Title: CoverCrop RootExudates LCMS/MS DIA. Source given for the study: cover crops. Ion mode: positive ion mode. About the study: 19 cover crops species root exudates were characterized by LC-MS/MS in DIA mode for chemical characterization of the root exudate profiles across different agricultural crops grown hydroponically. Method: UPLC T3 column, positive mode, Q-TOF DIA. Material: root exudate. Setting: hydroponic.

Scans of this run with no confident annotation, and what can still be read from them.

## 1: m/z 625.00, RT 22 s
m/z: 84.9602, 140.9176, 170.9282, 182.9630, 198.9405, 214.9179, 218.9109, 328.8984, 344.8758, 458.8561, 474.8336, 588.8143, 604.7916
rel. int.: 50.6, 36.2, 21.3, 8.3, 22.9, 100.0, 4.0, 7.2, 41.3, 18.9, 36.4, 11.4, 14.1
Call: Likely inorganic or metal-containing ion.

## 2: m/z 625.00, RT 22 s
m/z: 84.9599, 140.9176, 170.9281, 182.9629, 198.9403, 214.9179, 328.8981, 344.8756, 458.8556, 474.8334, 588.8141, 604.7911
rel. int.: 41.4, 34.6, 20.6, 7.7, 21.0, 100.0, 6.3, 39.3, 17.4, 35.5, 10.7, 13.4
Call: Likely inorganic or metal-containing ion.

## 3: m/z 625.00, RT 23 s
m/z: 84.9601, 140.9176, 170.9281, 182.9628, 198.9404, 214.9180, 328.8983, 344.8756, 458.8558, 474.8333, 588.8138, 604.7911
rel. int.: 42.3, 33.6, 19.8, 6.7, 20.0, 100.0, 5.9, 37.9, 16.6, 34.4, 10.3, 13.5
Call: Likely inorganic or metal-containing ion.

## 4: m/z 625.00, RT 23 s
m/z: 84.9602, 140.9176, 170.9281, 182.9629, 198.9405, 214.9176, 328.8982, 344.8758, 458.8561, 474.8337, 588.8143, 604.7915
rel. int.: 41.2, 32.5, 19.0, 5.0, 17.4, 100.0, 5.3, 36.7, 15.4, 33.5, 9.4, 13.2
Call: Likely inorganic or metal-containing ion.

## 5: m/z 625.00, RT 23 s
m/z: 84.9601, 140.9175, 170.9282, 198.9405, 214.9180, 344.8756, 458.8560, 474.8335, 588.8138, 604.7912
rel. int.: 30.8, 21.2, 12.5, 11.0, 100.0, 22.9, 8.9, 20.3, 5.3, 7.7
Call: Likely inorganic or metal-containing ion.

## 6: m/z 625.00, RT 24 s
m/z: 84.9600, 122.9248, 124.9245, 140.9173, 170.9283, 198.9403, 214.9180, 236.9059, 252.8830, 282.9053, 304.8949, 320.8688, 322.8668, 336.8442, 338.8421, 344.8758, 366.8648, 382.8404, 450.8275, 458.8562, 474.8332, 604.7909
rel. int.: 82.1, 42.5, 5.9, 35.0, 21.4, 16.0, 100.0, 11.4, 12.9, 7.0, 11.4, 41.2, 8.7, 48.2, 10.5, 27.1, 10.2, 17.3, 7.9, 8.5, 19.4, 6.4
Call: Likely inorganic or metal-containing ion.

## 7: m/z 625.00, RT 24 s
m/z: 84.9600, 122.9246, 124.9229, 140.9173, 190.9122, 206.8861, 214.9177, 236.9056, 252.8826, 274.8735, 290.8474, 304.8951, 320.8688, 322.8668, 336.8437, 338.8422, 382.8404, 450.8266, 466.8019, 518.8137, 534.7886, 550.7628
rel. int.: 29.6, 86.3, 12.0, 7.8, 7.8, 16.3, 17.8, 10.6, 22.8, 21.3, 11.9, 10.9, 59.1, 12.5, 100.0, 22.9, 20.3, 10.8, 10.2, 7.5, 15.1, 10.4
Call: Likely inorganic or metal-containing ion.

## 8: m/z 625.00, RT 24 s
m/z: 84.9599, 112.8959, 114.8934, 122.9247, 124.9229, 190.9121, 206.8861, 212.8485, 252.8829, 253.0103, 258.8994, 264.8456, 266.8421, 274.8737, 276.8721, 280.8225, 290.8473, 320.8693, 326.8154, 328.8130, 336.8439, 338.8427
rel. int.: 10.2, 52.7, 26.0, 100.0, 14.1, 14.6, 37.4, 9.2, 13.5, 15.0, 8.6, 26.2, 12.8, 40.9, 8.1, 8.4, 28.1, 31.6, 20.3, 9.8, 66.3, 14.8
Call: Likely inorganic or metal-containing ion.
